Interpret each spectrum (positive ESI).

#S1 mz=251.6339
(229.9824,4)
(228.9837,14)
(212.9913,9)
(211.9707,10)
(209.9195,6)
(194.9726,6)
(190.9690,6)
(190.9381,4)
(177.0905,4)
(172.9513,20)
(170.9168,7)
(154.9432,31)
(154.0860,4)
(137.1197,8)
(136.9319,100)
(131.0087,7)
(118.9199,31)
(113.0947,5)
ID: Likely inorganic or metal-containing ion. This scan alone may not settle the call. Retention 8.0 min.

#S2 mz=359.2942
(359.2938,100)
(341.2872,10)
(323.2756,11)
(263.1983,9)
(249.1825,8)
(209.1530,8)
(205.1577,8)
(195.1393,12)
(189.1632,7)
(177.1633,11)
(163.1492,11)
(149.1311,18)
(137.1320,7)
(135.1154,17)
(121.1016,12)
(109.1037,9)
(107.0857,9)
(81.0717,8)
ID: Composition C24H39O2+; not identified further. This scan alone may not settle the call. Retention 8.2 min.

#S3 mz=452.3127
(452.3136,100) [C22H47NO6P+ (precursor)]
(450.3136,7)
(449.3103,5)
(435.3073,5)
(434.2994,8)
(417.9434,3)
(409.2704,3) [C20H42O6P+ (loss of C2H5N)]
(380.0556,3)
(378.2716,4)
(324.3270,2)
(298.3106,12) [C19H40NO+]
(281.3009,10)
(280.3000,61) [C19H38N+]
(180.0297,5)
(169.0983,3) [C6H18O3P+]
(142.0281,3)
(106.0696,2)
(83.0886,4)
ID: Best ion formula, uncertain: C22H47NO6P+. Retention 8.1 min.

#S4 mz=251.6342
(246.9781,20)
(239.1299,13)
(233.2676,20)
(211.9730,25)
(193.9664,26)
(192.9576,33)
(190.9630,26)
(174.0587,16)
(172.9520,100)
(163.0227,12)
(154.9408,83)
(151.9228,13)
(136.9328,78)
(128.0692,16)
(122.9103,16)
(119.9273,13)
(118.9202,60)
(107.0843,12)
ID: Likely inorganic or metal-containing ion. Retention 8.0 min.

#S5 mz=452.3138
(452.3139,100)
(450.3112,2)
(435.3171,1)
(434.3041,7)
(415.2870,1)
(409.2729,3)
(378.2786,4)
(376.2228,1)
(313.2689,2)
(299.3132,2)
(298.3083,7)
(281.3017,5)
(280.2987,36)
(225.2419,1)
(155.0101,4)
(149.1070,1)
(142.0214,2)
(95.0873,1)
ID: Best ion formula, uncertain: C22H47NO6P+. This scan alone may not settle the call. Retention 8.1 min.

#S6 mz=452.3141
(452.3127,100) [C22H47NO6P+ (precursor)]
(438.1906,1)
(435.2951,1)
(434.2946,6)
(417.2966,2)
(410.2742,2)
(409.2772,2)
(379.2780,2)
(378.2751,3)
(299.3122,3)
(298.3094,11)
(281.3021,11)
(280.2997,39) [C19H38N+]
(280.2519,1)
(155.0097,3) [C3H8O5P+]
(145.0966,1)
(142.0219,2)
(85.1004,2) [C6H13+]
ID: Tentatively the lipid LPE O-17:1 (C22H46NO6P, [M+H]+). Retention 8.1 min.

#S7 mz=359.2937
(359.2955,100) [C24H39O2+ (precursor)]
(341.2804,10)
(263.2010,7) [C17H27O2+ (loss of C7H12)]
(249.1843,8) [C16H25O2+]
(209.1517,6)
(203.1805,8) [C15H23+]
(195.1366,8)
(189.1640,7) [C14H21+]
(177.1615,6)
(167.1067,7) [C10H15O2+]
(163.1479,13) [C12H19+]
(149.1324,27) [C11H17+]
(135.1174,33) [C10H15+]
(133.1019,10) [C10H13+]
(121.1021,11) [C9H13+]
(109.1022,7) [C8H13+]
(95.0867,17)
(81.0698,7) [C6H9+]
ID: Tentatively Lithocholic acid, CC(CCC(=O)O)C1CCC2C3CCC4CC(O)CCC4(C)C3CCC12C (C24H40O3, [M+H-H2O]+). Class: Steroids and steroid derivatives. Retention 8.1 min.
Possible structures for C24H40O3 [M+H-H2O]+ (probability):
- Lithocholic acid, CC(CCC(=O)O)C1CCC2C3CCC4CC(O)CCC4(C)C3CCC12C (0.58)
- CC(CCC(=O)O)C1CCC2C3CCC4CCCC(O)C4(C)C3CCC12C (0.04)
- 7alpha-Hydroxy-5beta-cholan-24-oic Acid, CC(CCC(=O)O)C1CCC2C3C(O)CC4CCCCC4(C)C3CCC12C (0.03)
- other (0.35)

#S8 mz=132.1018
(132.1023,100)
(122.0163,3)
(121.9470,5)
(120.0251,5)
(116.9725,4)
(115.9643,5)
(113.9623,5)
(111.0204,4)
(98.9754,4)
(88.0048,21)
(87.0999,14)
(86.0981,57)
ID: Composition C6H14NO2+; not identified further. This scan alone may not settle the call. Retention 7.9 min.

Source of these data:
Organism or sample type: Mus musculus
Mass spectrometer: maXis
Preparation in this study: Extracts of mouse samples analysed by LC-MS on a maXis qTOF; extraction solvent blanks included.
Genotype: wild type
Model: MUP-uPA
Study: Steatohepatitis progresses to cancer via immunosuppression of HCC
